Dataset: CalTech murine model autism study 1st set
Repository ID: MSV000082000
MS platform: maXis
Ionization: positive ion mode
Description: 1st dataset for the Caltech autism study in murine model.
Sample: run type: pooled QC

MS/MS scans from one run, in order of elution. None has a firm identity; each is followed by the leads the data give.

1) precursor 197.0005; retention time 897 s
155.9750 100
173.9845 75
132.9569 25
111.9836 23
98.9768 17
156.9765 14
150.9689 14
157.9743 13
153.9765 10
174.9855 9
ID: Likely inorganic or metal-containing ion.

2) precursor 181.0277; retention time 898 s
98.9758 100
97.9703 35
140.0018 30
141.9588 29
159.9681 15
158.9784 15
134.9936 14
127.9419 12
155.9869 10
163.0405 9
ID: Likely inorganic or metal-containing ion. A better scan would help confirm this.

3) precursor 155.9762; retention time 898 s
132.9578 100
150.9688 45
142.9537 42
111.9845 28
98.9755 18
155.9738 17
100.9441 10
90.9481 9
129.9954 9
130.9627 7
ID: Likely inorganic or metal-containing ion.

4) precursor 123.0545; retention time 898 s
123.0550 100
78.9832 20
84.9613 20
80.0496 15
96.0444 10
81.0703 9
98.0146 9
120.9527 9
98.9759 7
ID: Mass differences fit HCN to 96.0444, HNCO to 80.0496. Ion formula C6H7N2O+; adduct and structure open. A better scan would help confirm this.

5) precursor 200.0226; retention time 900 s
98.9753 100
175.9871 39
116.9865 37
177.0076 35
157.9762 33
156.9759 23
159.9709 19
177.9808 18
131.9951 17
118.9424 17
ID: Likely inorganic or metal-containing ion. A better scan would help confirm this.

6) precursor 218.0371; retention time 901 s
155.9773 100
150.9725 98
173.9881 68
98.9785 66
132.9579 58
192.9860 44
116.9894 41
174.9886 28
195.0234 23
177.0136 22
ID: Likely inorganic or metal-containing ion. A better scan would help confirm this.
